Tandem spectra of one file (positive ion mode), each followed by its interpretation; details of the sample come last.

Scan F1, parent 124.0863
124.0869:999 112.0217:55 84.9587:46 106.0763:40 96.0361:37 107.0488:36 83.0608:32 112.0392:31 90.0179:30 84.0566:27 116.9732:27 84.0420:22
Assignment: Ion formula probably C6H10N3+. A better scan would help confirm this. Retention time: 275 s.

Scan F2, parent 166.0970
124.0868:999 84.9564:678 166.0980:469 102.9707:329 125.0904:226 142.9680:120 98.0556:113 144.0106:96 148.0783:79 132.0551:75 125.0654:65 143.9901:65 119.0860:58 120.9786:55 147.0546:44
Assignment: Ion formula probably C8H12N3O+. A better scan would help confirm this. Retention time: 278 s.

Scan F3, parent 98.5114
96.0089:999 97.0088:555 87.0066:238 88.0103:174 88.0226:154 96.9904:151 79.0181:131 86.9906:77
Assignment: No formula scored well. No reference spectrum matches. Retention time: 291 s.

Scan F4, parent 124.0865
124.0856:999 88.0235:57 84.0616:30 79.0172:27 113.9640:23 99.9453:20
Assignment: Ion formula probably C6H10N3+. A better scan would help confirm this. Retention time: 274 s.

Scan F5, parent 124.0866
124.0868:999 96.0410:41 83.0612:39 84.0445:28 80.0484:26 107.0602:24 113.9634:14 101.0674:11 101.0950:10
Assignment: Ion formula probably C6H10N3+. Retention time: 294 s.

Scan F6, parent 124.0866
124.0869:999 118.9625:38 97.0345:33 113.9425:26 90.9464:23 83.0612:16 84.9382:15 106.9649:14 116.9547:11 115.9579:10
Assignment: Ion formula probably C6H10N3+. A better scan would help confirm this. Retention time: 283 s.

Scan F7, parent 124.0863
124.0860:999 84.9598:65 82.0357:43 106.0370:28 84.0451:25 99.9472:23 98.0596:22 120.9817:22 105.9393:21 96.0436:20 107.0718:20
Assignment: Ion formula probably C6H10N3+. A better scan would help confirm this. Retention time: 284 s.

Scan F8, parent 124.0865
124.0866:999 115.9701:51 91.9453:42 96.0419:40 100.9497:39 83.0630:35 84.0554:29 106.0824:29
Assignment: The ion is C6H10N3+. A better scan would help confirm this. Retention time: 280 s.

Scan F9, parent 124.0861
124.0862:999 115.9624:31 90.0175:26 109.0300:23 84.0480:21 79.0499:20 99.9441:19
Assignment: Ion formula probably C6H10N3+. A better scan would help confirm this. Retention time: 281 s.

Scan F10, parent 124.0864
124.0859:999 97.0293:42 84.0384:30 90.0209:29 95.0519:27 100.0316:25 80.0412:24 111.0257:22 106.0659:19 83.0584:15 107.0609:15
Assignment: Ion formula probably C6H10N3+. A better scan would help confirm this. Retention time: 288 s.

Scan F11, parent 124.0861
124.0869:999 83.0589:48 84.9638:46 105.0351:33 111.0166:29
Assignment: Ion formula probably C6H10N3+. A better scan would help confirm this. Retention time: 272 s.

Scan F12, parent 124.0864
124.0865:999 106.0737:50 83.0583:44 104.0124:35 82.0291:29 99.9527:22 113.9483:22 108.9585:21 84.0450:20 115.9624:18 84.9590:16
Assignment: The ion is C6H10N3+. A better scan would help confirm this. Retention time: 287 s.

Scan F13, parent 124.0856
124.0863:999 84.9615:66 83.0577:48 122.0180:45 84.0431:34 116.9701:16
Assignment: Ion formula probably C6H10N3+. A better scan would help confirm this. Retention time: 282 s.

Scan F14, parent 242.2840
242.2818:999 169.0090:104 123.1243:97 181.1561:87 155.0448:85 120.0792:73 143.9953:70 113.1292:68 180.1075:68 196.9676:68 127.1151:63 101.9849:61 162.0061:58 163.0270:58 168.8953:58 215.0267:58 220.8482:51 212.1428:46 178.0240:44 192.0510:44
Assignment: Ion formula probably C16H36N+. A better scan would help confirm this. Retention time: 281 s.

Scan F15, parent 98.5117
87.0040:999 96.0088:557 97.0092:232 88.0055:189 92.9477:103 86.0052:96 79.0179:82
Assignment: No formula scored well. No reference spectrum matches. Retention time: 290 s.

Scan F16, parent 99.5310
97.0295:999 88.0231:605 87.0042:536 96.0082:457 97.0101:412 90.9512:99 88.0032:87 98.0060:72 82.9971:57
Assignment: No formula scored well. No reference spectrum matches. Retention time: 264 s.

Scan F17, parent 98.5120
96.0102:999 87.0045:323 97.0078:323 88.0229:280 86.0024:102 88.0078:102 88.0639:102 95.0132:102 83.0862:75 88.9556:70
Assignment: No formula scored well. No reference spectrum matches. Retention time: 261 s.

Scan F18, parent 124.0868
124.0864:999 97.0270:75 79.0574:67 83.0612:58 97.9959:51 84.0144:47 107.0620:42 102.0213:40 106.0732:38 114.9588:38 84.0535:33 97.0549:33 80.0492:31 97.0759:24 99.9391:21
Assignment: Ion formula probably C6H10N3+. Retention time: 280 s.

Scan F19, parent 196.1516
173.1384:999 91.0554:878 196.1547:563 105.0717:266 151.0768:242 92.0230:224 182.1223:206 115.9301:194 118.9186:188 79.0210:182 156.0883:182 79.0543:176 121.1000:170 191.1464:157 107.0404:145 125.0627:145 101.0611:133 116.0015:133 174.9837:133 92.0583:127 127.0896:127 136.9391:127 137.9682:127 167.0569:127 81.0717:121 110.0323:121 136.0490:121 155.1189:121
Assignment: No formula scored well. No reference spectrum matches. Retention time: 262 s.

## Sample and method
MS platform: maXis 4G
Run type: blank
Project: AMG Bloom Attack
Keywords: bacteria, cultures, bloom
